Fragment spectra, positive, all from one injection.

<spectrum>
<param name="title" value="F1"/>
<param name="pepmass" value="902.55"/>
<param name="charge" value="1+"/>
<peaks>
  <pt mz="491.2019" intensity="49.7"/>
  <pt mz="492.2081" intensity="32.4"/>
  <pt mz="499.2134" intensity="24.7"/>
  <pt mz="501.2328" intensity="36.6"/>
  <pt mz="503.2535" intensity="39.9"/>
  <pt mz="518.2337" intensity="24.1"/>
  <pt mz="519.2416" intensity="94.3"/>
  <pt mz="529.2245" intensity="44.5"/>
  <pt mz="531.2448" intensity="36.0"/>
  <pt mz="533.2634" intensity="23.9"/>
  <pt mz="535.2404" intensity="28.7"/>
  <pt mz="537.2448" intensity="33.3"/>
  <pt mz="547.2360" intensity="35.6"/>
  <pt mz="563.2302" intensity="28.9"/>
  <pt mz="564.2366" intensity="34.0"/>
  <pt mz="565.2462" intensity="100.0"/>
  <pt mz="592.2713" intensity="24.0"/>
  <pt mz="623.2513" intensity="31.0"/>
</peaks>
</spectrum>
[M+H]+ of C55H72N4O7; a weak lead is C=Cc1c(C)c2cc3nc(c4c5[nH]c(cc6nc(cc1[nH]2)C(C=O)=C6CC)c(C)c5C(=O)C4(O)C(=O)OC)C(CCC(=O)OCC=C(C)CCCC(C)CCCC(C)CCCC(C)C)C3C or something close to it. What was isolated is the M+1 isotope of that ion. (p = 0.50). RT = 9.9 min

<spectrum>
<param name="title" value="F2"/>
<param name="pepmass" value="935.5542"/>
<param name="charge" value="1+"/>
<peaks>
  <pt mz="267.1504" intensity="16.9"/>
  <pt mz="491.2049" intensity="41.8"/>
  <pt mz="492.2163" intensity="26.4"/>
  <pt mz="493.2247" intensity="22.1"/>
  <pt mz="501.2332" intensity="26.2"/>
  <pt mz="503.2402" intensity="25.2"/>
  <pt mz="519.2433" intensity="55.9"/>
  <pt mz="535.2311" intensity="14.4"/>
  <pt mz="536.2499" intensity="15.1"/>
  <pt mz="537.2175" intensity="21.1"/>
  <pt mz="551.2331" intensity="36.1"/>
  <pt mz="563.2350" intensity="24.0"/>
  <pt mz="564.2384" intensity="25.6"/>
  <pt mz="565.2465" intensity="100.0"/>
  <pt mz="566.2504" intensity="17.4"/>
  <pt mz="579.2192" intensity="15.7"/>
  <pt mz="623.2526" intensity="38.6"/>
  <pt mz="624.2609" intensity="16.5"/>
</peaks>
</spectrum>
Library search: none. No formula scored well. RT = 9.9 min

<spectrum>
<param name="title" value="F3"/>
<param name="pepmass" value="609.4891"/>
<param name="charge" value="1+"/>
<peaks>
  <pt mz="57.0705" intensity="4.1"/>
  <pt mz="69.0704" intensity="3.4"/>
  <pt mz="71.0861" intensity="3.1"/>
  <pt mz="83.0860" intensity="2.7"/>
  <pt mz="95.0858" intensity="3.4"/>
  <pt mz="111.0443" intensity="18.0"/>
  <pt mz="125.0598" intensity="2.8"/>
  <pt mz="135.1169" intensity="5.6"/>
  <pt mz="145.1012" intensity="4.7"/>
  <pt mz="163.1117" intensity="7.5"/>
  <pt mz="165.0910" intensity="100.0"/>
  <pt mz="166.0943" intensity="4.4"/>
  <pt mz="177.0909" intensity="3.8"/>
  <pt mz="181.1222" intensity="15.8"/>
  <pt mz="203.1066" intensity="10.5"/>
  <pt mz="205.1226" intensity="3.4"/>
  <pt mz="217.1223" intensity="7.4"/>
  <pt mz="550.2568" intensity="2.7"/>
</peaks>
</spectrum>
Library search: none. No formula scored well. Small ions: 163.1117 C11H15O+, 135.1169 C10H15+, 111.0443 C6H7O2+. RT = 10.0 min

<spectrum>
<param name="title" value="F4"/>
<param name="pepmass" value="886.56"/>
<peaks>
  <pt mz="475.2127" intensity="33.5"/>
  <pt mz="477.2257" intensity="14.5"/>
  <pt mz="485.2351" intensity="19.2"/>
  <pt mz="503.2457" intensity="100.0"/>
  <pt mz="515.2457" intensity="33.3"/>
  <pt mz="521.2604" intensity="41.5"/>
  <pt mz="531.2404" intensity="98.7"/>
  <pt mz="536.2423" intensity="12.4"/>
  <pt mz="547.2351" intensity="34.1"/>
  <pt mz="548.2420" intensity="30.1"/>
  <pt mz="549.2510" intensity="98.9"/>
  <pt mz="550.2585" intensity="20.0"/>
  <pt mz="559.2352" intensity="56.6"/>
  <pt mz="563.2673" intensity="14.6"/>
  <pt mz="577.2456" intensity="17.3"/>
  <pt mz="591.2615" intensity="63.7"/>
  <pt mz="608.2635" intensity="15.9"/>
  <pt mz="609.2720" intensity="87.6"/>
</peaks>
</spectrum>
Ion formula probably C55H73N4O6+. What was isolated is the M+1 isotope of that ion. (p = 0.76). RT = 9.8 min

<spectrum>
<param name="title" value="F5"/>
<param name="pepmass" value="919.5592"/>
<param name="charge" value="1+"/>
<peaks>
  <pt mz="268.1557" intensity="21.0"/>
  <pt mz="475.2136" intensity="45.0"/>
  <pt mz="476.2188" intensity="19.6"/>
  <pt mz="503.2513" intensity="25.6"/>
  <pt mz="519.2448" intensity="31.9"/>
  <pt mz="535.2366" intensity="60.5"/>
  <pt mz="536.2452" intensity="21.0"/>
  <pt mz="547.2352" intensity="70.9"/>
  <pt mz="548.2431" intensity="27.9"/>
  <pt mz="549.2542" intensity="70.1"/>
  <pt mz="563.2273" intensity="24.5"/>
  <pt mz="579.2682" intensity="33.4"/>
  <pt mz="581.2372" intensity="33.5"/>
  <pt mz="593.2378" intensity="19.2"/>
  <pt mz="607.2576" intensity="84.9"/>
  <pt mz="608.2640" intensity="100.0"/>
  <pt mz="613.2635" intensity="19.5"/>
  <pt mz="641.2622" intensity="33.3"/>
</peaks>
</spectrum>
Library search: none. No formula scored well. RT = 9.9 min

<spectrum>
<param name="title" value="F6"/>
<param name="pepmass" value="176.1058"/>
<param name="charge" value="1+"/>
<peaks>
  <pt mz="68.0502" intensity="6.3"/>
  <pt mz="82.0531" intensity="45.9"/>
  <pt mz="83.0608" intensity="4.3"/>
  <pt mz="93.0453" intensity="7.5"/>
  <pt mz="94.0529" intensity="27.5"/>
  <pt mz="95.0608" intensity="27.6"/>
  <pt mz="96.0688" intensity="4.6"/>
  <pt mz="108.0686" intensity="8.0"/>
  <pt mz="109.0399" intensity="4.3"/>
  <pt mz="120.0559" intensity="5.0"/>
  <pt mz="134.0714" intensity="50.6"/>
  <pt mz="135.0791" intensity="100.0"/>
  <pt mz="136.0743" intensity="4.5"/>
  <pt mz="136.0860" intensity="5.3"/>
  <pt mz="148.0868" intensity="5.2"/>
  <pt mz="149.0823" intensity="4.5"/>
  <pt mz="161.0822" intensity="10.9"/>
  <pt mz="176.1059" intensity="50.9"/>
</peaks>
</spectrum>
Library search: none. No formula scored well. Small ions: 161.0822 C8H9N4+, 148.0868 C8H10N3+, 134.0714 C7H8N3+, 120.0559 C6H6N3+, 68.0502 C4H6N+. RT = 9.8 min

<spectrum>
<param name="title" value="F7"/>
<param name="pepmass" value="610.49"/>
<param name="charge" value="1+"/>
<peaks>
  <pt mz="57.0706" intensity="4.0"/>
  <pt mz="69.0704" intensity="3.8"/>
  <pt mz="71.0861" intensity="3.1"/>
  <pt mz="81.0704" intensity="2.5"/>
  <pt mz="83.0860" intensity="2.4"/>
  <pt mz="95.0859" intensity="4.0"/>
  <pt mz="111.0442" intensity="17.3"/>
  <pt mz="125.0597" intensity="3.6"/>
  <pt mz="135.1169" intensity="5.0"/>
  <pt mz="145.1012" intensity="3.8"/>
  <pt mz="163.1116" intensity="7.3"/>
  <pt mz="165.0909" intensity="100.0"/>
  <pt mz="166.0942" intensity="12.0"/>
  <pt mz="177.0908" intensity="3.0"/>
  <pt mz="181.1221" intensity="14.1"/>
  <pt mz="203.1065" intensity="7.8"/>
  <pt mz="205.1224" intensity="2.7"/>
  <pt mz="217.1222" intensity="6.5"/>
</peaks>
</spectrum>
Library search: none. No formula scored well. Small ions: 135.1169 C10H15+, 111.0442 C6H7O2+. RT = 10.0 min

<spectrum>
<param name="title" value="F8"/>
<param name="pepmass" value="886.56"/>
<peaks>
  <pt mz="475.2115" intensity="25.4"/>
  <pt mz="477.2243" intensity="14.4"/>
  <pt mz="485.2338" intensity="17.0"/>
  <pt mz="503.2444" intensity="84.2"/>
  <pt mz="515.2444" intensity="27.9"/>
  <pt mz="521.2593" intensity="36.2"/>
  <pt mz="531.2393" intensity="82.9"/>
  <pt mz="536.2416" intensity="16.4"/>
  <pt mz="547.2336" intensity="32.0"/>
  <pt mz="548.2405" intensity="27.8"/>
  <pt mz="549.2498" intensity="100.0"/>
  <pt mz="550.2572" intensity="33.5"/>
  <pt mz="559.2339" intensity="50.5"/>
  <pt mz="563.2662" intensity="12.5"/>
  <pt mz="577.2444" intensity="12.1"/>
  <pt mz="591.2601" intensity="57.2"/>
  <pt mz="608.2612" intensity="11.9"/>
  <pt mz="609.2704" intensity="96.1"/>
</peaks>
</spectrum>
Ion formula probably C55H73N4O6+. What was isolated is the M+1 isotope of that ion. (p = 0.59). RT = 10.0 min

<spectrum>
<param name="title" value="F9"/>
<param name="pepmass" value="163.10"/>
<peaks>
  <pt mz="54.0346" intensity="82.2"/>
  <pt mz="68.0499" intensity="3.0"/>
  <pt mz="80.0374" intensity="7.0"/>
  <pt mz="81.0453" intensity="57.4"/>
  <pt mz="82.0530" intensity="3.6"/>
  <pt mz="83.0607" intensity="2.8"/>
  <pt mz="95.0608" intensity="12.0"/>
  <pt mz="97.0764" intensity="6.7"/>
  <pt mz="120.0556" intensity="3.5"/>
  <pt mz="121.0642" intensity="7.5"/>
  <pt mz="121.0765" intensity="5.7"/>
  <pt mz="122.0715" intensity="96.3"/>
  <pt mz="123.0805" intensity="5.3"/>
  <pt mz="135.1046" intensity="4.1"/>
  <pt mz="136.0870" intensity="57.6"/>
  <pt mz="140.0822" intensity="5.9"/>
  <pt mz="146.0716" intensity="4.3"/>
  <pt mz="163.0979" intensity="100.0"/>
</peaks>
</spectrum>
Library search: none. No formula scored well. Small ions: 123.0805 C8H11O+, 122.0715 C6H8N3+, 121.0765 C7H9N2+, 95.0608 C5H7N2+, 81.0453 C4H5N2+. RT = 9.7 min

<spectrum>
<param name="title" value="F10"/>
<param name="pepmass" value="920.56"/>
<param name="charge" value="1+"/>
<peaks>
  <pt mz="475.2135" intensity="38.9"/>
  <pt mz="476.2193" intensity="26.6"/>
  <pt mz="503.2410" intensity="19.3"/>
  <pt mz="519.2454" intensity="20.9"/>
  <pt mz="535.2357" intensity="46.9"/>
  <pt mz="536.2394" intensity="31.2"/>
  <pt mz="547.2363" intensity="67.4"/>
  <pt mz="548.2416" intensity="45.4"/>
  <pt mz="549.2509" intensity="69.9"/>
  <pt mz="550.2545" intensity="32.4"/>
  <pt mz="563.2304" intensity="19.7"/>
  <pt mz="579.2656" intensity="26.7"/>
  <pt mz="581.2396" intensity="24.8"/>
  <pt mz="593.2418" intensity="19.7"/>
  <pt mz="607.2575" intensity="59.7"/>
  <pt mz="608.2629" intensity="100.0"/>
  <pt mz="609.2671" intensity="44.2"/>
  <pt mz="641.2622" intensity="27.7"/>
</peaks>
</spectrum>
C55H75N4O8+; most likely C55H74N4O8 as [M+H]+. No structure assigned. What was isolated is the M+1 isotope of that ion. (p = 0.73). RT = 9.9 min

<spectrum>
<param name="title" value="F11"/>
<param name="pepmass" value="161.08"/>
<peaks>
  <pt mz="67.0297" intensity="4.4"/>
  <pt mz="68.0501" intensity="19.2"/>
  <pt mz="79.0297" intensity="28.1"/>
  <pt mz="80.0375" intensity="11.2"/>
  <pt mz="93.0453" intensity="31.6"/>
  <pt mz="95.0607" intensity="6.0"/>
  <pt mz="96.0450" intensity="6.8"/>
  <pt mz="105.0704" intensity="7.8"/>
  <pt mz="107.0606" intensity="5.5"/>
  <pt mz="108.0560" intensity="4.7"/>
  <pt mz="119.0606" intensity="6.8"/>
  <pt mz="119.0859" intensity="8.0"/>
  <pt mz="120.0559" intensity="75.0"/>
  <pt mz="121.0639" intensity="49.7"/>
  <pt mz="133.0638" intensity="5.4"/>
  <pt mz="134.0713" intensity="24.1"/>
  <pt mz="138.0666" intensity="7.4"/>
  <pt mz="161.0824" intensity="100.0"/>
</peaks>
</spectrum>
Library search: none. No formula scored well. Small ions: 108.0560 C5H6N3+, 107.0606 C6H7N2+, 96.0450 C5H6NO+, 95.0607 C5H7N2+, 93.0453 C5H5N2+, 79.0297 C4H3N2+, 68.0501 C4H6N+, 67.0297 C3H3N2+. RT = 9.7 min

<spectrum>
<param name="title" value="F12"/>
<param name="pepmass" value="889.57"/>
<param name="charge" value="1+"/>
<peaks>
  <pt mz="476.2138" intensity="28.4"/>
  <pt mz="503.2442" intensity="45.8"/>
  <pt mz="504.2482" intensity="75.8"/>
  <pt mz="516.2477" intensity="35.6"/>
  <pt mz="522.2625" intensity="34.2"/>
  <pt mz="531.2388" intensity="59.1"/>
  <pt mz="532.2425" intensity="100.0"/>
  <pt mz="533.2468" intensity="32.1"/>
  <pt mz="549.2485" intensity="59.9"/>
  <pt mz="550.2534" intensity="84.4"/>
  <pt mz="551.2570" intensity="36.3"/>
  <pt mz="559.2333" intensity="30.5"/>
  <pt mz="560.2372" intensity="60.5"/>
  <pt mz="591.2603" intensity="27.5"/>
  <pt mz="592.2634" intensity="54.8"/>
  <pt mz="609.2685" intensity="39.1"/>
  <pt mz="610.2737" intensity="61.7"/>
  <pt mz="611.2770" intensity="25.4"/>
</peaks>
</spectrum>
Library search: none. No formula scored well. RT = 9.8 min

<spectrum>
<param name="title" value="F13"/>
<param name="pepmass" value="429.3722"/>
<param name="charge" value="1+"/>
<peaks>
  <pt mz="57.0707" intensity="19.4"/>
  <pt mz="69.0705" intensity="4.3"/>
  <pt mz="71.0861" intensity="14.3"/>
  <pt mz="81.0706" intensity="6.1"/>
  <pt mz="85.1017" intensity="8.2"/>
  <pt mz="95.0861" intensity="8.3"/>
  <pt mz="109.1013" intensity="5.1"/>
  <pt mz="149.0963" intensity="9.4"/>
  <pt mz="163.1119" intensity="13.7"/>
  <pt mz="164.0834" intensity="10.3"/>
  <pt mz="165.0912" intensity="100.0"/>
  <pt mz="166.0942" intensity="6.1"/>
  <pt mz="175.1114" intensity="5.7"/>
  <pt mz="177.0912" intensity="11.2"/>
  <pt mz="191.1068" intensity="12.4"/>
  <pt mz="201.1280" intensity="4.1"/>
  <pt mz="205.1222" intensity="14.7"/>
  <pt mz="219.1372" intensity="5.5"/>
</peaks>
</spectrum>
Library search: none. No formula scored well. Small ions: 163.1119 C11H15O+, 149.0963 C10H13O+, 109.1013 C8H13+, 95.0861 C7H11+, 85.1017 C6H13+, 81.0706 C6H9+, 71.0861 C5H11+. RT = 9.8 min

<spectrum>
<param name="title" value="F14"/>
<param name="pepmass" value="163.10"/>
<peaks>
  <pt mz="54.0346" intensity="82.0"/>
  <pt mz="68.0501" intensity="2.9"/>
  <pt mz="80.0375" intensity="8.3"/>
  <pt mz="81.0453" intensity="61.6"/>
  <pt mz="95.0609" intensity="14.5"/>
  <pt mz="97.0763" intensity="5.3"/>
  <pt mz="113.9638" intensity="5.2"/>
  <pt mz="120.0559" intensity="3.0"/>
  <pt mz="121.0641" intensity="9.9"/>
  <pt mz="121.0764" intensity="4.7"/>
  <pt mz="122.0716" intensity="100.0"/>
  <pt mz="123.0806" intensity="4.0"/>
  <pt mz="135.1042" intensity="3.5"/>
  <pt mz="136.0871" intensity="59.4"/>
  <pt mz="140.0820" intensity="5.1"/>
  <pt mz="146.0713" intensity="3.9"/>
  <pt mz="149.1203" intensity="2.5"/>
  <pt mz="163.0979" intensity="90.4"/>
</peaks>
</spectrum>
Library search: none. No formula scored well. Small ions: 122.0716 C6H8N3+, 95.0609 C5H7N2+, 81.0453 C4H5N2+. RT = 9.8 min

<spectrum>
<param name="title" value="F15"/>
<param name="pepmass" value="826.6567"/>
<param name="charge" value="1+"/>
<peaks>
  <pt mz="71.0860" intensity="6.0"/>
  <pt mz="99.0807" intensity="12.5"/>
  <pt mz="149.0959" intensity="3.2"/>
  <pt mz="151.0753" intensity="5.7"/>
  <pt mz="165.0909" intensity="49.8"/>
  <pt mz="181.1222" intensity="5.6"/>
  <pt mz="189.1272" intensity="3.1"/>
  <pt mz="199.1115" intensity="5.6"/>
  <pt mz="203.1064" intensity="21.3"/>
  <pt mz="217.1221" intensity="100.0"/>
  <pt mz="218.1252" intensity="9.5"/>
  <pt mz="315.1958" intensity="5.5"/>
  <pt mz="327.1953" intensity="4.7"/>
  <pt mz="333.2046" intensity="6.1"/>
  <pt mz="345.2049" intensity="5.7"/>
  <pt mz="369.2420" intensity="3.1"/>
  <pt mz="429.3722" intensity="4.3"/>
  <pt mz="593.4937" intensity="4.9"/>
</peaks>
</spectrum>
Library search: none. No formula scored well. Small ions: 99.0807 C6H11O+, 71.0860 C5H11+. RT = 9.8 min

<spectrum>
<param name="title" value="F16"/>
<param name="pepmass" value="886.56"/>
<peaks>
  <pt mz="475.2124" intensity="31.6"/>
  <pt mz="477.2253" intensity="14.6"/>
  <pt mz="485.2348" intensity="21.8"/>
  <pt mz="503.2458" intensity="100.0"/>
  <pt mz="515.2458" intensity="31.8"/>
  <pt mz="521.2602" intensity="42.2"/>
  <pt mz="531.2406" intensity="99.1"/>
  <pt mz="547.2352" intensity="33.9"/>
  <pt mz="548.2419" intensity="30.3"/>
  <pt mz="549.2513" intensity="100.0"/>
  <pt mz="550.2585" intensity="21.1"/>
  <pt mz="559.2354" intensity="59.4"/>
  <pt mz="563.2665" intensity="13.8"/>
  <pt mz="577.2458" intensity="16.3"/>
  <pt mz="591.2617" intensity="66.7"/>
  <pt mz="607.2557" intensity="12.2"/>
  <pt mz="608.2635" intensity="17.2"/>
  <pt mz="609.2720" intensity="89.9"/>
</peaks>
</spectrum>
Ion formula probably C55H73N4O6+. What was isolated is the M+1 isotope of that ion. (p = 0.62). RT = 9.9 min

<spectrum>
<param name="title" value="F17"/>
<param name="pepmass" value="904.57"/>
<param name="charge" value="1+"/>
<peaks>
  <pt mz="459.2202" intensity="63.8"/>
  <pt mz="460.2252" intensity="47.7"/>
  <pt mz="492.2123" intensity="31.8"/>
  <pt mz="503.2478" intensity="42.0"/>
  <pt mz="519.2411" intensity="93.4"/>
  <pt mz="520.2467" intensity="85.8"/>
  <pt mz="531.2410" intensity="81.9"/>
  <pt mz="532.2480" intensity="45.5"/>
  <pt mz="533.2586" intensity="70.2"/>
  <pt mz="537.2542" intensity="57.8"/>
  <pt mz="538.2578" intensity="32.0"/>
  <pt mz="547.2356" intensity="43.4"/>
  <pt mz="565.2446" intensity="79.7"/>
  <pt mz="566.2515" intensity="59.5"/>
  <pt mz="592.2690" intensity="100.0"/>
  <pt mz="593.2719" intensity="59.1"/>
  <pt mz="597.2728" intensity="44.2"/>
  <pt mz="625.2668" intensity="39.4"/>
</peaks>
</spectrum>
Ion formula probably C55H75N4O7+. Likely class: Tetrapyrroles and derivatives. What was isolated is the M+1 isotope of that ion. (p = 0.73). RT = 9.9 min

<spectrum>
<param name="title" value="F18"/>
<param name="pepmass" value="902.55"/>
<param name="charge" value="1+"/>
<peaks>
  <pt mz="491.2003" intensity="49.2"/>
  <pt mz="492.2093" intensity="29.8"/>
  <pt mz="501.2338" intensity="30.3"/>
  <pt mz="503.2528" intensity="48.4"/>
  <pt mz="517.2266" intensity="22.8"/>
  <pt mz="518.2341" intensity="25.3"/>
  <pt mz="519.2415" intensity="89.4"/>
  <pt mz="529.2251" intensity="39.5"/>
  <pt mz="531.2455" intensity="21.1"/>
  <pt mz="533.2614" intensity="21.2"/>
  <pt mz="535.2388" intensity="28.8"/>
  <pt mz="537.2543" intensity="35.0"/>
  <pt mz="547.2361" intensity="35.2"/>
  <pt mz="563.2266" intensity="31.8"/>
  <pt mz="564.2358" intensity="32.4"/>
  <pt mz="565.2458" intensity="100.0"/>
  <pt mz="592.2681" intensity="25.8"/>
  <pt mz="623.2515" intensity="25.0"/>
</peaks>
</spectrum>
Ion formula probably C55H73N4O7+. What was isolated is the M+1 isotope of that ion. (p = 0.69). RT = 9.8 min

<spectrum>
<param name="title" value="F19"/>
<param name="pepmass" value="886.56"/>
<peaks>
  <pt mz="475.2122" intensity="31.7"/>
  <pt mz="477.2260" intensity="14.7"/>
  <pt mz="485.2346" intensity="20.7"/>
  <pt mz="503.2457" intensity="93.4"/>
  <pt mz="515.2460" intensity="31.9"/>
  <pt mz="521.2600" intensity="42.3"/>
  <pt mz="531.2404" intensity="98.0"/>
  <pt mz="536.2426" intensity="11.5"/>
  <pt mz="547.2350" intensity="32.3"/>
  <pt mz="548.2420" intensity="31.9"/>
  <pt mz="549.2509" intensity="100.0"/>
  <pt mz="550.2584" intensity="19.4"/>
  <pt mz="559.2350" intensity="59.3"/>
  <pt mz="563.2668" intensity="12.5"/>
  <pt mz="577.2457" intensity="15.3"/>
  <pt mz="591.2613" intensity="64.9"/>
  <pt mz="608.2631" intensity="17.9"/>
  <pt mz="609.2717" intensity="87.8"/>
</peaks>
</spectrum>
Ion formula probably C55H73N4O6+. What was isolated is the M+1 isotope of that ion. (p = 0.65). RT = 9.9 min

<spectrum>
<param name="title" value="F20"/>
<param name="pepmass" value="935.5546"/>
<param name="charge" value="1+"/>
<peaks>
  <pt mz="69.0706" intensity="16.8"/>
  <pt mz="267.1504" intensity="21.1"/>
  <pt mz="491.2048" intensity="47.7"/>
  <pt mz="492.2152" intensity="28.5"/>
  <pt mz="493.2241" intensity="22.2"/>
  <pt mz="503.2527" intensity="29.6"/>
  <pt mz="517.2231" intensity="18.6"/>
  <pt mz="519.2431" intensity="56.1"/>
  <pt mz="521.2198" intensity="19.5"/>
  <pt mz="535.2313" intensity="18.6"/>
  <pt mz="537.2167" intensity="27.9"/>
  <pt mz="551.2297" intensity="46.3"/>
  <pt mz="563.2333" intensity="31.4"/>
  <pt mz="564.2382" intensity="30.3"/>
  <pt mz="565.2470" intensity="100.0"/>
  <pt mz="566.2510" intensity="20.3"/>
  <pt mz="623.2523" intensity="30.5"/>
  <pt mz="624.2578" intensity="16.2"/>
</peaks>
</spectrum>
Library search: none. No formula scored well. Small ions: 69.0706 C5H9+. RT = 9.9 min

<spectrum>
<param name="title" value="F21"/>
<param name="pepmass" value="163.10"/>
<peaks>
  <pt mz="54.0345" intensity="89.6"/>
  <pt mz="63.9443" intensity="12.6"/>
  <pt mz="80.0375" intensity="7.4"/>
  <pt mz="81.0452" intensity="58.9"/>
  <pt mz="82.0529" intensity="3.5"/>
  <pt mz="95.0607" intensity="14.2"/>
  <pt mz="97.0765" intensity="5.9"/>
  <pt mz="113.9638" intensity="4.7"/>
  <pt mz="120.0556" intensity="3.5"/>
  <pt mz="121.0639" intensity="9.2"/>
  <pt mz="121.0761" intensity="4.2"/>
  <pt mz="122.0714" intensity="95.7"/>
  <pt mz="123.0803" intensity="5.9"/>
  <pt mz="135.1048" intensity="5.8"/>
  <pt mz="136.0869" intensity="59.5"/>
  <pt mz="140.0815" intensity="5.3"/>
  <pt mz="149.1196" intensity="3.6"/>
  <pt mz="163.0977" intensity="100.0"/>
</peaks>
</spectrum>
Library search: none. No formula scored well. Small ions: 123.0803 C8H11O+, 95.0607 C5H7N2+, 81.0452 C4H5N2+. RT = 9.8 min

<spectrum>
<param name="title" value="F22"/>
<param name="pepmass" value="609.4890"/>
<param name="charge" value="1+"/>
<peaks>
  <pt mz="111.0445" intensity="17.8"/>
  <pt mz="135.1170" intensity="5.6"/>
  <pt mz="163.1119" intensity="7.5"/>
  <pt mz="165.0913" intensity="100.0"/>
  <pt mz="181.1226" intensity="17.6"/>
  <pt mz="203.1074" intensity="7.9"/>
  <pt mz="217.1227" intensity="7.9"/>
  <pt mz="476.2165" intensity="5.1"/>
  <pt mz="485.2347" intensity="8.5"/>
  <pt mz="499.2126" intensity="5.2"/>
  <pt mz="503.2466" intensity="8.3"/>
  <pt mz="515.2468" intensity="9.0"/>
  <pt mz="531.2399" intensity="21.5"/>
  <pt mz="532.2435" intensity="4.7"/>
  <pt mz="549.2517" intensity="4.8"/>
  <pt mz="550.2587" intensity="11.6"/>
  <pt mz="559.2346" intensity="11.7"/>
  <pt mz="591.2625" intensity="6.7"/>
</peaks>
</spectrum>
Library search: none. No formula scored well. Small ions: 163.1119 C11H15O+, 135.1170 C10H15+, 111.0445 C6H7O2+. RT = 10.0 min

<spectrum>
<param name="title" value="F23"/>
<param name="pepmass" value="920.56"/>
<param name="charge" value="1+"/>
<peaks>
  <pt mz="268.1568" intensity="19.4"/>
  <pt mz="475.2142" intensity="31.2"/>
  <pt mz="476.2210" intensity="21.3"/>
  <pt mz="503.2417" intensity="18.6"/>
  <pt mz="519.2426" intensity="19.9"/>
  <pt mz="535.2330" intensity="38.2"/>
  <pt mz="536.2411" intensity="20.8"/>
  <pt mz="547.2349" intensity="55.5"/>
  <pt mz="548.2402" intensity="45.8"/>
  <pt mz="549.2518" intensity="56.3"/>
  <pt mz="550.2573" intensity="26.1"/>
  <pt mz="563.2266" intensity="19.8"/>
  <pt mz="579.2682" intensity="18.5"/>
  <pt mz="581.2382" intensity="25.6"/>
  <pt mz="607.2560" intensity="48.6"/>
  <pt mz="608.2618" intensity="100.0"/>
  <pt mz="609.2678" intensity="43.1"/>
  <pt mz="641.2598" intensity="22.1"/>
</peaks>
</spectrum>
C55H75N4O8+; most likely C55H74N4O8 as [M+H]+. No structure assigned. What was isolated is the M+1 isotope of that ion. (p = 0.74). RT = 9.8 min

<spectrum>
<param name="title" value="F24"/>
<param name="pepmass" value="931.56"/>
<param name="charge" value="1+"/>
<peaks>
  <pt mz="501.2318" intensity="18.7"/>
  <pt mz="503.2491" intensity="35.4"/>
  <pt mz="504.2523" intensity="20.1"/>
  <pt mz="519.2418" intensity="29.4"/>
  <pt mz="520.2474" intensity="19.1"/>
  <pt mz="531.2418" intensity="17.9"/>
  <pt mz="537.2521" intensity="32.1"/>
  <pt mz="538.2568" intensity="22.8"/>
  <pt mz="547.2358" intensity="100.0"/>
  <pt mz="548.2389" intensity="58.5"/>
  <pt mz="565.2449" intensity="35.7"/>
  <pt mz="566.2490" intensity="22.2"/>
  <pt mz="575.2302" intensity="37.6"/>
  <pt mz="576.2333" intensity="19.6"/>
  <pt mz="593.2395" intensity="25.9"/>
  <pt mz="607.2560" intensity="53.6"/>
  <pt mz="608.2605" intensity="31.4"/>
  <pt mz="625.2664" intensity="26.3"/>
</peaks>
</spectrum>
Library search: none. No formula scored well. RT = 9.9 min

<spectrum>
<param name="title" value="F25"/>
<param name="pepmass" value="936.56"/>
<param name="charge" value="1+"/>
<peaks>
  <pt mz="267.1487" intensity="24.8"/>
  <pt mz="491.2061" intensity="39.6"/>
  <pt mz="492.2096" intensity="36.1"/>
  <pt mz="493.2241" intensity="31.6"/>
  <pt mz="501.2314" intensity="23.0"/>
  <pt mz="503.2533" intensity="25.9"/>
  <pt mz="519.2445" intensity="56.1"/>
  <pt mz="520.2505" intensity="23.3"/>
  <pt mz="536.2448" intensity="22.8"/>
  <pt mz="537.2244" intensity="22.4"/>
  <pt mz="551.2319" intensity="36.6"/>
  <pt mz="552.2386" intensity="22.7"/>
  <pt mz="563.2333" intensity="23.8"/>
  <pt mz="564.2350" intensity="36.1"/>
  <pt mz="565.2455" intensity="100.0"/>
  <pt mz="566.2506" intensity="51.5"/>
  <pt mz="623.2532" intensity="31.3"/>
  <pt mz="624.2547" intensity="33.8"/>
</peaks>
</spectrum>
Ion formula probably C55H75N4O9+. What was isolated is the M+1 isotope of that ion. (p = 0.59). RT = 9.8 min

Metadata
Source: Euphorbiaceae
Instrument: Q-Exactive Plus
Study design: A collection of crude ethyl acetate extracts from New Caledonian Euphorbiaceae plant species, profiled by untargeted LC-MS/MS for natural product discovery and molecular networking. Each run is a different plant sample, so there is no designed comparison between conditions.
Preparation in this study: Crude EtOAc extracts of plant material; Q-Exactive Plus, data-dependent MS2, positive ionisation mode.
Extract: ethyl acetate
Material: plant crude extract
Setting: New Caledonia
Method: Q-Exactive Plus, ddMS2, positive mode
Project: New Caledonian Euphorbiaceae part1
